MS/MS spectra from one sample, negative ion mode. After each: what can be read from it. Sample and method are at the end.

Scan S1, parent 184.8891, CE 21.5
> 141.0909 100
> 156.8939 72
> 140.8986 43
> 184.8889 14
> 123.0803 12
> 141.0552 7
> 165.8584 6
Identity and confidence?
Neutral losses: CO to 156.8939, CO2 to 140.8986. The spectrum may be mixed. RT = 13.3 min

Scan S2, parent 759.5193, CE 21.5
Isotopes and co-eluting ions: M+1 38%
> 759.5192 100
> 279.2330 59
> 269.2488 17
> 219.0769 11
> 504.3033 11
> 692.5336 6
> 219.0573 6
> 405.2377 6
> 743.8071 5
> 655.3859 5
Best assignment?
C41H76O10P-; most likely C41H77O10P as [M-H]-. No structure assigned. A better scan would help confirm this. RT = 14.3 min.
Annotated peaks: 759.5192 C41H76O10P- precursor; 279.2330 C18H31O2-; 269.2488 C17H33O2-

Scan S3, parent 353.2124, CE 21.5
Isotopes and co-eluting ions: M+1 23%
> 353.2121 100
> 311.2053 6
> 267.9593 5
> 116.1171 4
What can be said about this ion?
Tentative composition C23H29O3-. RT = 14.4 min

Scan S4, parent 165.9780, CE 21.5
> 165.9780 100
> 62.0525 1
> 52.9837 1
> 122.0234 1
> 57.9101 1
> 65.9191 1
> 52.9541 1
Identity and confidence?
Likely inorganic or metal-containing ion. RT = 20.0 min

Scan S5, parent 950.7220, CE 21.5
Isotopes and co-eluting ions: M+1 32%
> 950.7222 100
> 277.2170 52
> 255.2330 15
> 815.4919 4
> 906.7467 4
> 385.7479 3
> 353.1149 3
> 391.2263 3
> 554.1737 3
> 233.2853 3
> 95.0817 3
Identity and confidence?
Tentative composition C55H101NO9P-. RT = 22.5 min.
Annotated peaks: 950.7222 C55H101NO9P- precursor; 391.2263 C19H36O6P-; 353.1149 C17H22O6P-; 277.2170 C18H29O2-; 255.2330 C16H31O2-

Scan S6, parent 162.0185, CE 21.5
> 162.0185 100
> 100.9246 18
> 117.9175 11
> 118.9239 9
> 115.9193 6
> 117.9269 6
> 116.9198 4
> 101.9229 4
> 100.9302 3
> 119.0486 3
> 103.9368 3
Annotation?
Likely inorganic or metal-containing ion. The spectrum may be mixed. RT = 23.5 min

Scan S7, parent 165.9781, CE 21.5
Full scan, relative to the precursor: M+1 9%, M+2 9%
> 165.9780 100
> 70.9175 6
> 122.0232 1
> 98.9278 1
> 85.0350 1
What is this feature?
Likely inorganic or metal-containing ion. RT = 25.4 min

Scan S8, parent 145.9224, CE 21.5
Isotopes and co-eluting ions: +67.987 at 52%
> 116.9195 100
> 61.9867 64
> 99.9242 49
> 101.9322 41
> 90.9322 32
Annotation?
Likely inorganic or metal-containing ion. RT = 28.8 min

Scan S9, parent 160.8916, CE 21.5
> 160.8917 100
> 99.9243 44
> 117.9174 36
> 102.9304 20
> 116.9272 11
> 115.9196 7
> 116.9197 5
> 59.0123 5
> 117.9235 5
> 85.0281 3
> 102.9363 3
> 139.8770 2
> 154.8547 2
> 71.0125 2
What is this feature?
Likely inorganic or metal-containing ion. The spectrum may be mixed. RT = 29.6 min

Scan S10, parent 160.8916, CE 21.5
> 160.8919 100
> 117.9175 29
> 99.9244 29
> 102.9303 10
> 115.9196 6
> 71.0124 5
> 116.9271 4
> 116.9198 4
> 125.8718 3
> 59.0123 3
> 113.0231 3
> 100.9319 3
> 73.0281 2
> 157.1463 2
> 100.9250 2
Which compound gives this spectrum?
Likely inorganic or metal-containing ion. The spectrum may be mixed. RT = 32.3 min

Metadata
Organism or sample type: Solanum lycopersicum
MS platform: Thermo Q Exactive Plus Orbitrap
Strain: Moneymaker
Method: C30 reversed phase, negative mode
Treatment: hypoxia (48 h waterlogging)
Extract: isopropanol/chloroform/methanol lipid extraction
Material: roots
Run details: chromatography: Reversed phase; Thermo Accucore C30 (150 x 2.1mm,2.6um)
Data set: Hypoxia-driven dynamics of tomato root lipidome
